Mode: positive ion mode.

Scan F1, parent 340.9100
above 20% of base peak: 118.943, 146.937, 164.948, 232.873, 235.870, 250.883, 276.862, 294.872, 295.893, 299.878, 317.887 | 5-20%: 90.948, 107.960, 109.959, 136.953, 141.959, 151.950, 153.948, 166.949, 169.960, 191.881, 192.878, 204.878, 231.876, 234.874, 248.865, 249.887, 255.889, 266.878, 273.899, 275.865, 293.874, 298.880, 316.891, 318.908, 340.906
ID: Likely inorganic or metal-containing ion. Confidence 0.80. It comes off at 11.9 min.

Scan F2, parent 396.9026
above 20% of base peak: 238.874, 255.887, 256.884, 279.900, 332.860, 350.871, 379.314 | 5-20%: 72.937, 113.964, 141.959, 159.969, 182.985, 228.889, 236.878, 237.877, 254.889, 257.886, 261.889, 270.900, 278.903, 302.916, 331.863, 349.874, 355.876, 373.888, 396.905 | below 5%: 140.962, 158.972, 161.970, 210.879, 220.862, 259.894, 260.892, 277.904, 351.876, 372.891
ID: Likely inorganic or metal-containing ion. Confidence 0.80. It comes off at 11.8 min.

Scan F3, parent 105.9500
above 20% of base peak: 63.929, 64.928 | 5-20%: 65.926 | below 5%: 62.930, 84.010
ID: Likely inorganic or metal-containing ion. Confidence 0.80. It comes off at 11.9 min.

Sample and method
Mass spectrometer: Q Exactive
Study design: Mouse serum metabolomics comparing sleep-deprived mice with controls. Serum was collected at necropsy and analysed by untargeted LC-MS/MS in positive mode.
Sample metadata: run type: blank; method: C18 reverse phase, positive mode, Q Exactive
Dataset: ONR Primary - plasma
